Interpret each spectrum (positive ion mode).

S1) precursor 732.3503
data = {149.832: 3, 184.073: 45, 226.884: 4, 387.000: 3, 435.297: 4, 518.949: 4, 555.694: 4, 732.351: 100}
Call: Ranked ion formulas (unconfirmed): C45H50NO8+ 0.15. Retention 62.1 min.

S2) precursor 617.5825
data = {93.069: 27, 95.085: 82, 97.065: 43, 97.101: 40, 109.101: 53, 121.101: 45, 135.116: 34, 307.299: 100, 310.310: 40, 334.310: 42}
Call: Ranked ion formulas (unconfirmed): C41H77O3+ 0.89. If right, neutral C41H76O3, [M+H]+. Assuming C41H77O3+: peaks explained: 307.299 C21H39O+, 135.116 C10H15+, 121.101 C9H13+, 109.101 C8H13+, 97.101 C7H13+, 97.065 C6H9O+, 95.085 C7H11+, 93.069 C7H9+. Retention 62.4 min.

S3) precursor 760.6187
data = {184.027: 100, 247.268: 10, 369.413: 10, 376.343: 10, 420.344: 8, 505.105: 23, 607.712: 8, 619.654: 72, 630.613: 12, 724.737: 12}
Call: Ion formula probably C43H87NO7P+. A better scan would help confirm this. Retention 62.7 min.

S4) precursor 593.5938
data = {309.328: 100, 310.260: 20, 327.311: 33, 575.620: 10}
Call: Ion formula C38H77N2O2+; adduct and structure open. A better scan would help confirm this. Retention 62.7 min.

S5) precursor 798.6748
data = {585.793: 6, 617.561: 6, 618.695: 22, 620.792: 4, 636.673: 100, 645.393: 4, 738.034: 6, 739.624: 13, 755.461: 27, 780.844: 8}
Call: Ion formula C47H92NO8+; adduct and structure open. A better scan would help confirm this. Retention 62.6 min.

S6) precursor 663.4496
data = {439.202: (6, "C26H32O4P+"), 495.264: (85, "C30H40O4P+ loss of C12H24"), 551.327: (100, "C34H48O4P+ loss of C8H16"), 607.389: (42, "C38H56O4P+ loss of C4H8"), 663.452: (7, "C42H64O4P+ precursor")}
Call: [M+H]+ of C42H63O4P, probably Tris(2,4-di-tert-butylphenyl)phosphate, CC(C)(C)c1ccc(OP(=O)(Oc2ccc(C(C)(C)C)cc2C(C)(C)C)Oc2ccc(C(C)(C)C)cc2C(C)(C)C)c(C(C)(C)C)c1. Confidence 0.80. Retention 62.5 min.
Chance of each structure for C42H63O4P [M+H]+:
Tris(2,4-di-tert-butylphenyl)phosphate, CC(C)(C)c1ccc(OP(=O)(Oc2ccc(C(C)(C)C)cc2C(C)(C)C)Oc2ccc(C(C)(C)C)cc2C(C)(C)C)c(C(C)(C)C)c1, p=0.80
tris(3,5-ditert-butylphenyl) phosphate, CC(C)(C)c1cc(OP(=O)(Oc2cc(C(C)(C)C)cc(C(C)(C)C)c2)Oc2cc(C(C)(C)C)cc(C(C)(C)C)c2)cc(C(C)(C)C)c1, p=0.04
not listed, p=0.16

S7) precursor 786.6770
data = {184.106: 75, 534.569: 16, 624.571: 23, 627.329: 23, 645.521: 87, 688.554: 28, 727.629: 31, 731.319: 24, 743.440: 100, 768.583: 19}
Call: Ion formula probably C46H92NO8+. A better scan would help confirm this. Retention 62.1 min.

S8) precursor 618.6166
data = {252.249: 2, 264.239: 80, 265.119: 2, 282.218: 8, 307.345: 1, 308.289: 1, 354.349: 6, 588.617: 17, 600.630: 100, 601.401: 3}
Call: Ion formula C41H80NO2+; adduct and structure open. A better scan would help confirm this. Much of the strong signal is not assigned to this ion. Retention 62.3 min.

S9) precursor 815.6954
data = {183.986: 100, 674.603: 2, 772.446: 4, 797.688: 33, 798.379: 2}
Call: Ion formula probably C47H96N2O6P+. Retention 62.6 min.

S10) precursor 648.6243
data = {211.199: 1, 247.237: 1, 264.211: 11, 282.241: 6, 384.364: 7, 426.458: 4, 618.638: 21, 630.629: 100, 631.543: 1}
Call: Reads as inorganic or metal-containing ion. Confidence 0.80. Retention 62.7 min.

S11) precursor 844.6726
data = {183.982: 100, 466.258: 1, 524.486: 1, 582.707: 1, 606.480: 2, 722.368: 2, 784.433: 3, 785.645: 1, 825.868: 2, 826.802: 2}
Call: Ion formula probably C48H95NO8P+. A better scan would help confirm this. Much of the strong signal is not assigned to this ion. Retention 62.4 min.

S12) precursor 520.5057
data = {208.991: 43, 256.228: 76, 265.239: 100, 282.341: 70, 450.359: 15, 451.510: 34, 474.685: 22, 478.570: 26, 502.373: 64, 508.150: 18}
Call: Ion formula probably C34H66NO2+. A better scan would help confirm this. Retention 62.4 min.

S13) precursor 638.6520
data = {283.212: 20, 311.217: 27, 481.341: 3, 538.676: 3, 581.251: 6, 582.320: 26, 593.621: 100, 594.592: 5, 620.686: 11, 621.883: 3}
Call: Ranked ion formulas (unconfirmed): C40H84N3O2+ 0.08. Retention 62.7 min.

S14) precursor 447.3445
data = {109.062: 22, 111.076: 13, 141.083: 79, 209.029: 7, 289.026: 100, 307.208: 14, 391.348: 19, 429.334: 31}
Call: Ion formula probably C28H47O4+. Much of the strong signal is not assigned to this ion. Retention 62.0 min.

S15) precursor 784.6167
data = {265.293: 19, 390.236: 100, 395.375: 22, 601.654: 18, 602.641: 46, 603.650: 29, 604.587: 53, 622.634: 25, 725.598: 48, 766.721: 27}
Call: Ion formula C45H87NO7P+; adduct and structure open. A better scan would help confirm this. Retention 62.4 min.

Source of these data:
Species: Mus musculus
Acquired on: LTQ Orbitrap Velos
Preparation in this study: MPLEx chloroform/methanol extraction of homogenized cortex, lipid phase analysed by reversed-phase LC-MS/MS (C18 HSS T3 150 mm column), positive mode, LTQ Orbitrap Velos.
Treatment: mock (PBS)
Method: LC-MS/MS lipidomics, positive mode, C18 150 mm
Material: brain cortex
Strain: C57BL/6J
Time: 4 days
Extract: MPLEx chloroform/methanol, lipid phase
Title: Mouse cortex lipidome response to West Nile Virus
Tags: omics, lipidomics, WNV
Accession: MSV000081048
